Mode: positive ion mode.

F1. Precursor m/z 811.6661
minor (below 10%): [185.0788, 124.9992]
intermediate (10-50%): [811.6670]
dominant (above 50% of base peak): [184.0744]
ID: A weak lead: SM 42:3;O2, C47H91N2O6P, [M+H]+. Estimated probability 0.55. RT = 10.2 min

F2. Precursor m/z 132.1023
minor (below 10%): [97.0099, 87.0955, 112.0103]
dominant (above 50% of base peak): [86.0952 [C5H12N+ (CH2O2 lost)], 132.1026 [precursor]]
ID: Tentatively Leucine, CC(C)CC(N)C(=O)O or a related isomer (C6H13NO2, [M+H]+). Class: Carboxylic acids and derivatives. Estimated probability 0.64. RT = 10.2 min.
Possible structures for C6H13NO2 [M+H]+ (probability): 0.64 Leucine, CC(C)CC(N)C(=O)O; 0.06 Isoleucine, CCC(C)C(N)C(=O)O; 0.30 other

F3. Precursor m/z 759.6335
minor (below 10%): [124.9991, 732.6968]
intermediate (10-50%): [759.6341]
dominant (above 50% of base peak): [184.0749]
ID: Probably SM 38:1;O2, C43H87N2O6P, as [M+H]+. Estimated probability 0.83. RT = 10.2 min

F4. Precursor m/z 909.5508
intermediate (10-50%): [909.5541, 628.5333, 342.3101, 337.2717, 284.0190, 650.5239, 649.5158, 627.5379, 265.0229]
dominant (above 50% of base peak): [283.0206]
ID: A weak lead: PI O-38:5;O, C47H83O13P, [M+Na]+. Estimated probability 0.63. RT = 10.3 min

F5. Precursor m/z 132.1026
minor (below 10%): [88.0044, 76.0253]
dominant (above 50% of base peak): [86.0960 [C5H12N+ (CH2O2 lost)], 132.1031 [precursor]]
ID: C6H14NO2+; most likely C6H13NO2 as [M+H]+. No structure assigned. Class: Carboxylic acids and derivatives. Estimated probability 0.90. RT = 10.3 min.
Possible structures for C6H13NO2 [M+H]+ (probability): 0.26 Isoleucine, CCC(C)C(N)C(=O)O; 0.06 Leucine, CC(C)CC(N)C(=O)O; 0.68 other

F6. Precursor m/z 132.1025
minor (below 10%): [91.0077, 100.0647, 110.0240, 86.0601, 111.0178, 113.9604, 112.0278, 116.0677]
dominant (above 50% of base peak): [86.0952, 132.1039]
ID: Tentative formulas, best first: C6H14NO2+, score 0.57. Top candidate: [M+H]+ of C6H13NO2. Under C6H14NO2+: assigned ions: 86.0952 C5H12N+, 86.0601 C4H8NO+. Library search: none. RT = 10.3 min

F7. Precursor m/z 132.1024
minor (below 10%): [111.0234, 89.0037, 78.9980, 106.0147, 111.0526, 112.0168]
intermediate (10-50%): [132.1020 [precursor]]
dominant (above 50% of base peak): [86.0958 [C5H12N+ (CH2O2 lost)]]
ID: C6H14NO2+; most likely C6H13NO2 as [M+H]+. No structure assigned. This scan alone may not settle the call. Estimated probability 0.87. RT = 10.3 min.
Possible structures for C6H13NO2 [M+H]+ (probability): 0.30 Isoleucine, CCC(C)C(N)C(=O)O; 0.04 Leucine, CC(C)CC(N)C(=O)O; 0.66 other

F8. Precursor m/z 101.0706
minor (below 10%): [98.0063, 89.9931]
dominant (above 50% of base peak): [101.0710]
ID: Composition C4H9N2O+; not identified further. This scan alone may not settle the call. RT = 10.3 min

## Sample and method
Acquired on: maXis
This injection: method: reverse phase C18, ESI positive, maXis Impact HD; run type: blank
Title: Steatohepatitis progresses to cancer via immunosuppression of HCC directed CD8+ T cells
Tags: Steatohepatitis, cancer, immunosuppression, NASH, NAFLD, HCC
